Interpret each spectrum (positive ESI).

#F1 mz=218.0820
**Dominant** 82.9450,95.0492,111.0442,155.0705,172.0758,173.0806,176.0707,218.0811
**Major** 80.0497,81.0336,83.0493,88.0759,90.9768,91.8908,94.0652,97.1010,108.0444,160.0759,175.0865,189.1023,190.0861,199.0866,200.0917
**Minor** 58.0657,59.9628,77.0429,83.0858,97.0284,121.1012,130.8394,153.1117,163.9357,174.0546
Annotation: Losses from the precursor: CO to 190.0861, C2H2O to 176.0707, CH2O2 to 172.0758. Best ion formula, uncertain: C12H12NO3+. A better scan would help confirm this. RT = 237 s

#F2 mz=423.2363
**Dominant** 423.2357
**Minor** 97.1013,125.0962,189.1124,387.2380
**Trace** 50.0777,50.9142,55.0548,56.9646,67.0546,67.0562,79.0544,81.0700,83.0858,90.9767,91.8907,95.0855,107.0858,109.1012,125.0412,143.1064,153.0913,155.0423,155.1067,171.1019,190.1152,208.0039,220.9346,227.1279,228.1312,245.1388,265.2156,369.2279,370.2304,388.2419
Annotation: Tentatively the lipid MG 18:3;O3 (C21H36O7, [M+Na]+). Another ion of the same compound would help confirm this. Estimated probability 0.51. RT = 238 s

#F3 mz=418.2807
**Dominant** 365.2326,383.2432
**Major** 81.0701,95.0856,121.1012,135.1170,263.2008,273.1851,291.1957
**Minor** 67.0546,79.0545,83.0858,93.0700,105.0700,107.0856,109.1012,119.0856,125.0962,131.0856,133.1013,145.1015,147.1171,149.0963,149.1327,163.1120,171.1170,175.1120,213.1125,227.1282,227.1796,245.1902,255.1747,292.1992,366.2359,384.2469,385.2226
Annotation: Losses from the precursor: H2O + NH3 to 383.2432. Tentatively the lipid MG 18:3;O3 (C21H36O7, [M+NH4]+). Estimated probability 0.56. RT = 238 s

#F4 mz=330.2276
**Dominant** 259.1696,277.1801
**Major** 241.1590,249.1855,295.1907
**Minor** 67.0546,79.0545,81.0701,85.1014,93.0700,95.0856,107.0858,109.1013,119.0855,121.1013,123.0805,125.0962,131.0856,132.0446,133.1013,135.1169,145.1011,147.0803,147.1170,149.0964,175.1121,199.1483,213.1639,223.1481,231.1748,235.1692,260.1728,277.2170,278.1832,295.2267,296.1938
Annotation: Losses from the precursor: H2O + NH3 to 295.1907. Likely formula C17H28O5 ([M+NH4]+, ion C17H32NO5+). Estimated probability 0.87. RT = 240 s

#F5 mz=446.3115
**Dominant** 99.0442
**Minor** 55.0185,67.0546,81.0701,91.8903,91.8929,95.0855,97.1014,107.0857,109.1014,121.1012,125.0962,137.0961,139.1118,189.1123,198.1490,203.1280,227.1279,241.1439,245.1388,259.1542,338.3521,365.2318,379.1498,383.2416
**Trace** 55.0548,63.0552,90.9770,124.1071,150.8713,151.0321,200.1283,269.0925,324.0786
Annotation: Best ion formula, uncertain: C23H44NO7+. Estimated probability 0.83. RT = 240 s

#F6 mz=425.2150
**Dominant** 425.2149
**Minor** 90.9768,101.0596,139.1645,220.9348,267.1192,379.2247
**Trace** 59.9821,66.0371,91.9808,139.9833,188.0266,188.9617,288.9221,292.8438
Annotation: Best ion formula, uncertain: C20H34NaO8+. Another ion of the same compound would help confirm this. RT = 234 s

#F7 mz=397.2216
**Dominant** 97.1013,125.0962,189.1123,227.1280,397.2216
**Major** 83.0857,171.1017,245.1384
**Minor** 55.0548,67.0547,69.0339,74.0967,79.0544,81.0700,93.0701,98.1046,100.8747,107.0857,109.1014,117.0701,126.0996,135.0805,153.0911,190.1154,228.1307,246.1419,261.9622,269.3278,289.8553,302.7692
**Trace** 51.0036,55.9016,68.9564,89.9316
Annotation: Best ion formula, uncertain: C21H33O7+. Another ion of the same compound would help confirm this. Estimated probability 0.55. RT = 233 s

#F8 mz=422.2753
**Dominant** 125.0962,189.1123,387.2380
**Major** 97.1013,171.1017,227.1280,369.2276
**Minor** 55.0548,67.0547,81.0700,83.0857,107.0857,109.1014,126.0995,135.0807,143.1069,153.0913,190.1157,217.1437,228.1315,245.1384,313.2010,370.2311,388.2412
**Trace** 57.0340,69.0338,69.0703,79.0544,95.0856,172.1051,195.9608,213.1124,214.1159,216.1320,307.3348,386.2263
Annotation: Losses from the precursor: H2O + NH3 to 387.2380. Best ion formula, uncertain: C20H40NO8+. RT = 237 s

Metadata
Species: Homo sapiens
Mass spectrometer: Q Exactive
Study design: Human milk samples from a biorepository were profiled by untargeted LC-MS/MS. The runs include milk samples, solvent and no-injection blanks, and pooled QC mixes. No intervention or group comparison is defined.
Run details: material: human milk
